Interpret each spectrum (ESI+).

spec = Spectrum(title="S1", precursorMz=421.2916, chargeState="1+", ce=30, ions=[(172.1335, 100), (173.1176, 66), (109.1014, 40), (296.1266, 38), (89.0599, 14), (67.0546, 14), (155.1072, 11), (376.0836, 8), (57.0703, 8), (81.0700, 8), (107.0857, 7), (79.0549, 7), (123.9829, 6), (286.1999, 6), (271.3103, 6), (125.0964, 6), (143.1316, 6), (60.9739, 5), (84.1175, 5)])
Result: Formula candidates: C20H41N2O7+ (score 0.64, explains 67%). Under C20H41N2O7+: fragments: 173.1176 C9H17O3+, 172.1335 C9H18NO2+, 155.1072 C9H15O2+, 125.0964 C8H13O+, 109.1014 C8H13+, 107.0857 C8H11+, 89.0599 C4H9O2+, 81.0700 C6H9+, 79.0549 C6H7+, 67.0546 C5H7+, 57.0703 C4H9+. Retention time: 66 s.

spec = Spectrum(title="S2", precursorMz=200.2013, chargeState="1+", ce=30, ions=[(200.2016, 100, "C12H26NO+ (precursor)"), (88.0758, 9, "C4H10NO+ loss of C8H16"), (102.0916, 5, "C5H12NO+ loss of C7H14"), (57.0702, 4, "C4H9+ loss of C8H17NO"), (74.0601, 2, "C3H8NO+ loss of C9H18"), (141.0009, 2), (116.1072, 2, "C6H14NO+ loss of C6H12"), (71.0857, 1, "C5H11+ loss of C7H15NO"), (81.0701, 1, "C6H9+ loss of C6H17NO"), (95.0855, 1, "C7H11+ loss of C5H15NO"), (158.0277, 1), (50.0482, 1), (83.0857, 1, "C6H11+ loss of C6H15NO"), (85.0649, 1, "C5H9O+ loss of C7H17N"), (69.0701, 1, "C5H9+ loss of C7H17NO"), (50.0512, 1), (100.0758, 1, "C5H10NO+ loss of C7H16"), (95.0494, 1), (71.0494, 1, "C4H7O+ loss of C8H19N"), (130.1231, 1, "C7H16NO+ loss of C5H10"), (67.0545, 1, "C5H7+ loss of C7H19NO"), (165.1273, 1)])
Result: [M+H]+ of C12H25NO; probably Dodecanamide, CCCCCCCCCCCC(N)=O or a near isomer. Retention time: 66 s.
Structure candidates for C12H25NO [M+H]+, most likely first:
  0.75 Dodecanamide, CCCCCCCCCCCC(N)=O
  0.25 other

spec = Spectrum(title="S3", precursorMz=131.1070, chargeState="1+", ce=30, ions=[(73.0650, 100, "C4H9O+ loss of C3H6O"), (61.1187, 6), (118.9719, 6), (126.7560, 5), (110.5324, 5), (50.3247, 5), (56.2789, 5), (58.1533, 4)])
Result: Ion C7H15O2+, likely [M+H]+ of C7H14O2; structure open. A better scan would help confirm this. Retention time: 67 s.
Structure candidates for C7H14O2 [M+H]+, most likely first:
  0.13 4-methoxy-4-methylpentan-2-one, COC(C)(C)CC(C)=O
  0.04 3-methoxypropoxycyclopropane, COCCCOC1CC1
  0.83 other

spec = Spectrum(title="S4", precursorMz=252.2177, chargeState="1+", ce=30, ions=[(73.0650, 100, "C4H9O+ loss of C8H21NO3"), (131.1071, 54, "C7H15O2+ loss of C5H15NO2"), (207.1601, 49, "C10H23O4+ loss of C2H7N"), (59.0493, 22, "C3H7O+ loss of C9H23NO3"), (129.0912, 16, "C7H13O2+ loss of C5H17NO2"), (213.2622, 12), (122.0939, 11), (55.0118, 9)])
Result: Ion C12H30NO4+, likely [M+NH4]+ of C12H26O4; structure open. Retention time: 67 s.
Structure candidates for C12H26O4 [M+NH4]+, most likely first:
  0.35 2-[2-(2-ethoxypropoxy)propoxy]-1-methoxypropane, CCOC(C)COC(C)COC(C)COC
  0.24 1-ethoxy-2-[2-(2-methoxypropoxy)propoxy]propane, CCOCC(C)OCC(C)OCC(C)OC
  0.41 other

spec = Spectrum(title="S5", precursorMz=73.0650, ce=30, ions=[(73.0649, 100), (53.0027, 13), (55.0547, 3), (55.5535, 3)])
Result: Ion C4H9O+, likely [M+H]+ of C4H8O; structure open. Retention time: 67 s.

spec = Spectrum(title="S6", precursorMz=172.1700, chargeState="1+", ce=30, ions=[(172.1699, 100, "C10H22NO+ (precursor)"), (88.0759, 14, "C4H10NO+ (*CCCC(N)=O)"), (102.0916, 7, "C5H12NO+ (*CCCCC(N)=O)"), (109.1015, 5, "C8H13+ loss of C2H9NO"), (74.0601, 3, "C3H8NO+ loss of C7H14"), (57.0703, 3, "C4H9+ (*CCCC)"), (67.0545, 2, "C5H7+ loss of C5H15NO"), (116.1073, 2, "C6H14NO+ (*CCCCCC(N)=O)"), (71.0857, 2, "C5H11+ (*CCCCC)"), (95.0856, 1, "C7H11+ loss of C3H11NO"), (85.1015, 1, "C6H13+ (*CCCCCC)"), (69.0700, 1, "C5H9+ loss of C5H13NO")])
Result: Likely Decanamide, CCCCCCCCCC(N)=O (C10H21NO, [M+H]+). Likely class: Fatty Acyls. Retention time: 67 s.
Structure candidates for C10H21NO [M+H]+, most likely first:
  0.72 Decanamide, CCCCCCCCCC(N)=O
  0.28 other

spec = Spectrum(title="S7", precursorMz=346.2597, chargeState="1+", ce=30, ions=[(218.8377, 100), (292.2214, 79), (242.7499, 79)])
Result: Tentative composition C18H36NO5+. This ion alone may not settle the call. Retention time: 68 s.

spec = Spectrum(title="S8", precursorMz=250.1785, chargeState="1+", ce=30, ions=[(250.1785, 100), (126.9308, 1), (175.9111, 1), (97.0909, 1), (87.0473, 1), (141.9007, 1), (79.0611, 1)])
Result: Ion formula C13H25NNaO2+; adduct and structure open. This ion alone may not settle the call. Retention time: 68 s.

spec = Spectrum(title="S9", precursorMz=432.2388, chargeState="1+", ce=30, ions=[(105.0702, 100, "C8H9+"), (121.0650, 29, "C8H9O+"), (387.1808, 10, "C22H27O6+ loss of C2H7N"), (69.0336, 8, "C4H5O+"), (267.1233, 6, "C14H19O5+ loss of C10H15NO"), (119.0856, 6, "C9H11+"), (129.0546, 5, "C6H9O3+"), (147.0656, 5, "C6H11O4+"), (111.0442, 3), (93.0699, 3)])
Result: Tentative composition C24H34NO6+. Retention time: 69 s.

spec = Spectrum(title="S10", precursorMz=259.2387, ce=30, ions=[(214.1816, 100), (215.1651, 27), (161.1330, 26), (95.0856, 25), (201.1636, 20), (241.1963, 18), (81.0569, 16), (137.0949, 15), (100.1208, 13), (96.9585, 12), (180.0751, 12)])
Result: Tentative composition C14H31N2O2+. Retention time: 69 s.

spec = Spectrum(title="S11", precursorMz=245.2229, chargeState="1+", ce=30, ions=[(83.0858, 100, "C6H11+ loss of C7H18N2O2"), (200.1653, 89, "C11H22NO2+ loss of C2H7N"), (97.1013, 23, "C7H13+ loss of C6H16N2O2"), (57.0702, 22, "C4H9+ loss of C9H20N2O2"), (201.1485, 21), (89.0599, 20), (227.1809, 18), (95.0856, 16, "C7H11+ loss of C6H18N2O2"), (183.1386, 16), (169.0856, 14), (81.0698, 14, "C6H9+ loss of C7H20N2O2"), (103.9570, 13), (85.0647, 13, "C5H9O+ loss of C8H20N2O"), (147.1167, 12), (112.8456, 12), (179.9579, 11), (147.0712, 11), (55.0543, 10, "C4H7+ loss of C9H22N2O2")])
Result: Tentative composition C13H29N2O2+. Retention time: 70 s.

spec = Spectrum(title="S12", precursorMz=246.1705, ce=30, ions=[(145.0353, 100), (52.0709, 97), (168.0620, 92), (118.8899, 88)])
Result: Tentative composition C12H24NO4+. Retention time: 71 s.

spec = Spectrum(title="S13", precursorMz=251.1859, chargeState="1+", ce=30, ions=[(59.0495, 100, "C3H7O+ loss of C9H20O4"), (117.0912, 16, "C6H13O2+ loss of C6H14O3"), (57.0338, 6, "C3H5O+ loss of C9H22O4"), (251.1852, 4, "C12H27O5+ (precursor)")])
Result: [M+H]+ of C12H26O5; best candidate, uncertain: Tetrapropylene glycol, CC(O)COC(C)COC(C)COC(C)CO. Retention time: 71 s.
Structure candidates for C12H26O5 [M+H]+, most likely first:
  0.53 Tetrapropylene glycol, CC(O)COC(C)COC(C)COC(C)CO
  0.07 CC(O)COCC(C)OC(C)COCC(C)O
  0.06 1-[2-[2-(2-hydroxypropoxy)propoxy]propoxy]propan-2-ol, CC(O)COCC(C)OCC(C)OCC(C)O
  0.04 3-[3-[3-(3-hydroxypropoxy)propoxy]propoxy]propan-1-ol, OCCCOCCCOCCCOCCCO
  0.30 other

spec = Spectrum(title="S14", precursorMz=336.2387, ce=30, ions=[(123.1171, 100, "C9H15+"), (169.1227, 69, "C10H17O2+ loss of C6H17NO4"), (107.0858, 49, "C8H11+"), (151.1119, 22, "C10H15O+ loss of C6H19NO5"), (319.2986, 6), (93.0699, 6, "C7H9+"), (109.1017, 5, "C8H13+"), (95.0857, 3), (151.0986, 3), (133.1013, 3), (301.2891, 3), (97.1013, 2), (81.0700, 2), (202.0832, 2), (83.0857, 2)])
Result: Tentative composition C16H34NO6+. The call may need more than this one scan. Retention time: 71 s.

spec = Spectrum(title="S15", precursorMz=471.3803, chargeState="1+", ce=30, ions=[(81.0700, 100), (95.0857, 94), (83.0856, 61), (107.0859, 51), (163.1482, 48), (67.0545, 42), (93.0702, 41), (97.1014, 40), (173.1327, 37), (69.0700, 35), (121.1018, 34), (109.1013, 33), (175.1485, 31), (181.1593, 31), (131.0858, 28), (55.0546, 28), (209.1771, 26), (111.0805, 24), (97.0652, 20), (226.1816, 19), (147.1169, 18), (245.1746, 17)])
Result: Formula candidates: C26H51N2O5+ (score 0.84, explains 92%). Under C26H51N2O5+: main product ions: 245.1746 C13H25O4+, 226.1816 C13H24NO2+, 181.1593 C12H21O+, 175.1485 C13H19+, 173.1327 C13H17+, 163.1482 C12H19+, 147.1169 C11H15+, 131.0858 C10H11+, 121.1018 C9H13+, 111.0805 C7H11O+, 109.1013 C8H13+, 107.0859 C8H11+, 97.1014 C7H13+, 97.0652 C6H9O+, 95.0857 C7H11+, 93.0702 C7H9+, 83.0856 C6H11+, 81.0700 C6H9+, 69.0700 C5H9+, 67.0545 C5H7+, 55.0546 C4H7+. Retention time: 72 s.

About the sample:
Organism: Homo sapiens
MS platform: Thermo Q Exactive Plus Orbitrap
Time: time point 20
Material: jejunum lumen supernatant
Method: HILIC, positive mode
Run details: factor: Time point 20
Data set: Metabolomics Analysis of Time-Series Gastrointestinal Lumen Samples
